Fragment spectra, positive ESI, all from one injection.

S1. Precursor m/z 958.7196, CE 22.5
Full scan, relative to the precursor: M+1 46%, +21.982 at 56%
97.0314 9
103.1158 8
159.0550 11
250.2532 41 C17H32N+
264.2679 100 C18H34N+
342.0330 12
512.6722 12
522.7819 12
533.7392 11
541.5286 11
598.5887 16
616.6017 64 C41H78NO2+
940.7001 19
Result: Tentatively the lipid Hex2Cer 41:2;O2 (C53H99NO13, [M+H]+). Estimated probability 0.51. It comes off at 598 s.

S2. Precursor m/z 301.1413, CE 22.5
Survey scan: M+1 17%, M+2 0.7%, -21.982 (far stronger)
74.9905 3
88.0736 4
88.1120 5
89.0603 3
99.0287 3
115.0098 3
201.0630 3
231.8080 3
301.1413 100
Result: Best ion formula, uncertain: C16H22NaO4+. This scan alone may not settle the call. It comes off at 603 s.

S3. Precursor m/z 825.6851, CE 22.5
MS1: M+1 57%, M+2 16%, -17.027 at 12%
184.0733 100 C5H15NO4P+
Result: Best ion formula, uncertain: C48H94N2O6P+. Estimated probability 0.66. It comes off at 603 s.

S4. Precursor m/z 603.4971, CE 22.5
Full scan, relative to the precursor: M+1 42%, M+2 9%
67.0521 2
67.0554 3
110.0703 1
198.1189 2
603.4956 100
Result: The ion is C36H68NaO5+. Another ion of the same compound would help confirm this. It comes off at 603 s.

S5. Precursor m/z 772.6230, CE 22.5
95.0855 4
184.0733 81 C5H15NO4P+
631.5659 100 C41H75O4+ (C3H12NO3P lost)
772.6141 4 C44H87NO7P+ precursor
Result: [M+H]+ of PC O-36:2, C44H86NO7P. This scan alone may not settle the call. Estimated probability 0.91. The spectrum may be mixed. It comes off at 600 s.

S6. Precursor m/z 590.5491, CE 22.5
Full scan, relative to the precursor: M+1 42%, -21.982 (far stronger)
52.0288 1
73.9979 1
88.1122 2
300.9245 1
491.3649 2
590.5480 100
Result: The ion is C36H73NNaO3+. Another ion of the same compound would help confirm this. It comes off at 605 s.

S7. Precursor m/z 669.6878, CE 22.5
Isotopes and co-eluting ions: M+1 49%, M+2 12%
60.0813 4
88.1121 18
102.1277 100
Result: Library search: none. Formula candidates: C42H89N2O3+ 0.87. The first would be C42H88N2O3 as [M+H]+. If C42H89N2O3+: main product ions: 102.1277 C6H16N+, 88.1121 C5H14N+, 60.0813 C3H10N+. It comes off at 605 s.

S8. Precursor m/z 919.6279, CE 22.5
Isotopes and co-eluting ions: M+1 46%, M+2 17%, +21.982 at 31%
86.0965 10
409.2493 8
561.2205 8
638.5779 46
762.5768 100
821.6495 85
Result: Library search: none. No confident formula. Precursor loses H3PO4 to 821.6495. By mass alone: 86.0965 C5H12N+. It comes off at 599 s.

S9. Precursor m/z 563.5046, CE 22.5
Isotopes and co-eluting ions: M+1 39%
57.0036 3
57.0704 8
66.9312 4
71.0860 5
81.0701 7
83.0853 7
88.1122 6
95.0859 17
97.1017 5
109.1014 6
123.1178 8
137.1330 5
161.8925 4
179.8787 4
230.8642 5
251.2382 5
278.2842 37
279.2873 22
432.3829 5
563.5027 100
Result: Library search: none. No confident formula. By mass alone: 137.1330 C10H17+, 109.1014 C8H13+, 97.1017 C7H13+, 95.0859 C7H11+, 88.1122 C5H14N+, 83.0853 C6H11+, 81.0701 C6H9+, 71.0860 C5H11+, 57.0704 C4H9+. It comes off at 604 s.

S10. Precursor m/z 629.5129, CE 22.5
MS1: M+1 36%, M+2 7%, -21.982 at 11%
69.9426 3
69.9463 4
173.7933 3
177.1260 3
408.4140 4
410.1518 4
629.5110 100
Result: The ion is C38H70NaO5+. Another ion of the same compound would help confirm this. It comes off at 608 s.

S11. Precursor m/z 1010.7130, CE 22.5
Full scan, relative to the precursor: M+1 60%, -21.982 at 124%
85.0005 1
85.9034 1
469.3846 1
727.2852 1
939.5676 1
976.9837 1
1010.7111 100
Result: The ion is C54H101NNaO14+. Another ion of the same compound would help confirm this. It comes off at 607 s.

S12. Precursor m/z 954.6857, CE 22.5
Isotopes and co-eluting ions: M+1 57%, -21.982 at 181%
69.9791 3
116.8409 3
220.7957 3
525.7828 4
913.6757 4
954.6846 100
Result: The ion is C51H97NNaO13+. Another ion of the same compound would help confirm this. It comes off at 600 s.

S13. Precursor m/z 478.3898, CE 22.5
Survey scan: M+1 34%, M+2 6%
88.1121 100 C5H14N+
91.2361 4
Result: The ion is C29H52NO4+. This scan alone may not settle the call. Estimated probability 0.95. It comes off at 602 s.

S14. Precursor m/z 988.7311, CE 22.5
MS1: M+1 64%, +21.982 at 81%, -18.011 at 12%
164.1709 3
247.2415 5 C18H31+
252.2693 17 C17H34N+
264.2685 100 C18H34N+
282.2795 13 C18H36NO+
306.7613 3
382.3661 4 C24H48NO2+
616.6024 27 C41H78NO2+
628.6023 89 C42H78NO2+
630.6179 11 C42H80NO2+
646.6132 72 C42H80NO3+
692.7219 4
861.8015 3
946.0909 4
970.7144 7 C54H100NO13+ (H2O lost)
Result: Tentatively the lipid Hex2Cer 42:2;O3 (C54H101NO14, [M+H]+). Estimated probability 0.94. It comes off at 607 s.

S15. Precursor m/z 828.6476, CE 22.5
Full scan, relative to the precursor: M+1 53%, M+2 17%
184.0734 100 C5H15NO4P+
828.6494 6 C47H91NO8P+ precursor
Result: Likely formula C47H90NO8P ([M+H]+, ion C47H91NO8P+). Likely class: Glycerophospholipids. This scan alone may not settle the call. Estimated probability 0.84. It comes off at 601 s.

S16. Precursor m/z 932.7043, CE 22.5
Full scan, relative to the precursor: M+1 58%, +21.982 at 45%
66.0525 4
250.2532 90 C17H32N+
263.7152 6
264.2686 39 C18H34N+
312.3285 5
352.7733 5
503.2079 6
560.5757 9 C38H74NO+
572.5741 23 C39H74NO+
590.5867 100 C39H76NO2+
594.3746 6
914.6790 24
Result: Tentatively the lipid Hex2Cer 39:1;O2 (C51H97NO13, [M+H]+). Estimated probability 0.56. It comes off at 599 s.

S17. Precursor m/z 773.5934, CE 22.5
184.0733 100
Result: Best ion formula, uncertain: C43H83NO8P+. The spectrum may be mixed. It comes off at 600 s.

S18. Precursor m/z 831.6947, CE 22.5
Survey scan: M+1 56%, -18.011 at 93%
184.0733 100 C5H15NO4P+
Result: Best ion formula, uncertain: C47H96N2O7P+. Estimated probability 0.68. It comes off at 597 s.

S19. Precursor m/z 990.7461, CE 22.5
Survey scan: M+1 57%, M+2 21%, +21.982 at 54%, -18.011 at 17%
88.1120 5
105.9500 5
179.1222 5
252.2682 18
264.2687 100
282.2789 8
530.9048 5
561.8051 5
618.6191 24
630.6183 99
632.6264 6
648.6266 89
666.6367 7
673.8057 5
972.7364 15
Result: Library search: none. No confident formula. Precursor loses H2O to 972.7364. By mass alone: 88.1120 C5H14N+. It comes off at 601 s.

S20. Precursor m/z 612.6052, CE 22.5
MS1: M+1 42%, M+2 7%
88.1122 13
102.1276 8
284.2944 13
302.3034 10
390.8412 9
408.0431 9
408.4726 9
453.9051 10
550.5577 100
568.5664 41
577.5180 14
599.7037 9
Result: Reads as inorganic or metal-containing ion. Estimated probability 0.65. It comes off at 607 s.

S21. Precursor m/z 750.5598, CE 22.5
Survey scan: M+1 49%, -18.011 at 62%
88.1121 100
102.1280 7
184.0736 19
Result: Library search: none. Formula candidates: C47H77NO4P+ 0.13. By mass alone: 102.1280 C6H16N+, 88.1121 C5H14N+. It comes off at 606 s.

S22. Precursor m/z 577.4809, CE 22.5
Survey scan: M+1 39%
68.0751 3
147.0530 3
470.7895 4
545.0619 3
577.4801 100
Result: The ion is C34H66NaO5+. Another ion of the same compound would help confirm this. It comes off at 600 s.

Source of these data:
Organism: Homo sapiens
Instrument: Thermo Q Exactive Orbitrap
Sample metadata: strain: HepG2; method: Reversed phase; Acquity CSH C18 (100 x 2.1mm, 1.7um); material: HepG2 cells; time: 24 h; treatment: desaturase inhibitor
Study: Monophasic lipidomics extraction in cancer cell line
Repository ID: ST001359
